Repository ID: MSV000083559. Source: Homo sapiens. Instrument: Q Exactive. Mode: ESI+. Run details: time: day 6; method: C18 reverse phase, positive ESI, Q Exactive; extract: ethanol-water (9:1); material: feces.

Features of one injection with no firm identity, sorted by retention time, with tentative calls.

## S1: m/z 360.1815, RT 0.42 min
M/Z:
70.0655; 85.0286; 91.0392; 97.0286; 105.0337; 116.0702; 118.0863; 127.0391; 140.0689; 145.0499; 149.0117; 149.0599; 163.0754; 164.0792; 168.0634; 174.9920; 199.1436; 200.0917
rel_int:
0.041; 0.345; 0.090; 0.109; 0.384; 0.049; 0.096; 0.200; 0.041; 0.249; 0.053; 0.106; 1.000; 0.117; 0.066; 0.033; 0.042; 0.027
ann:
-; C4H5O2+; C3H7O3+; C5H5O2+; C7H5O+; -; -; C6H7O3+; -; C6H9O4+; -; C9H9O2+; C10H11O2+; -; -; -; -; -
Result: [M+NH4]+ of C20H22O5; a weak lead is Di(propylene glycol) dibenzoate, CC(COCC(C)OC(=O)c1ccccc1)OC(=O)c1ccccc1 or something close to it. This scan alone may not settle the call.
Candidates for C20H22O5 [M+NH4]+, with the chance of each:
Di(propylene glycol) dibenzoate, CC(COCC(C)OC(=O)c1ccccc1)OC(=O)c1ccccc1 0.29
2-(2-benzoyloxypropoxy)propyl benzoate, CC(COC(=O)c1ccccc1)OCC(C)OC(=O)c1ccccc1 0.15
2-(1-benzoyloxypropan-2-yloxy)propyl benzoate, CC(COC(=O)c1ccccc1)OC(C)COC(=O)c1ccccc1 0.08
3-(3-benzoyloxypropoxy)propyl benzoate, O=C(OCCCOCCCOC(=O)c1ccccc1)c1ccccc1 0.04
other 0.44

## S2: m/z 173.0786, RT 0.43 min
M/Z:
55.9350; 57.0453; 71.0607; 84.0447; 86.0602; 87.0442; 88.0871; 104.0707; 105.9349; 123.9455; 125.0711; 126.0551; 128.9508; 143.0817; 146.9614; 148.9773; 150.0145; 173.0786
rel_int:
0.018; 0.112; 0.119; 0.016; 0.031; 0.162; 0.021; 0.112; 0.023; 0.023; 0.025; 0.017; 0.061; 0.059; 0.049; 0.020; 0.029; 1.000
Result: Best ion formula, uncertain: C6H14NaO4+.

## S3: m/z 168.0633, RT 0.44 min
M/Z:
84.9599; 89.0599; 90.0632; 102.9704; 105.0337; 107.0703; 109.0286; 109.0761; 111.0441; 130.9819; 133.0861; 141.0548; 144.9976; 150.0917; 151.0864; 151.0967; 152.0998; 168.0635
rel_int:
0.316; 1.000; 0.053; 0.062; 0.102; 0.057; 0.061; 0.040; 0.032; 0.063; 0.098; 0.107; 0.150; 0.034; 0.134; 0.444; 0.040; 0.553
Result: Small ions: 107.0703 C4H11O3+, 89.0599 C4H9O2+. Possible markers: 89.0599 (polyethylene glycol unit).
